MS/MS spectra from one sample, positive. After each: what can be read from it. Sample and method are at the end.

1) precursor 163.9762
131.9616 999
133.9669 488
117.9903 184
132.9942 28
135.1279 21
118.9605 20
Likely iron adduct ion: FeC3H8O4+. A better scan would help confirm this. RT 977 s.

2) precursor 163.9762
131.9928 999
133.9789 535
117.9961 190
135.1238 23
Reads as inorganic or metal-containing ion. A better scan would help confirm this. RT 978 s.

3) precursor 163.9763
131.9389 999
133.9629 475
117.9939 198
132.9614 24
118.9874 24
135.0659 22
Reads as inorganic or metal-containing ion. A better scan would help confirm this. RT 979 s.

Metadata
Mass spectrometer: LTQ Orbitrap Velos (Thermo Scientific)
Run type: pooled QC
Dataset: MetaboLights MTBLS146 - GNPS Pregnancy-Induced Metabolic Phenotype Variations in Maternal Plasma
Keywords: Homo sapiens
Accession: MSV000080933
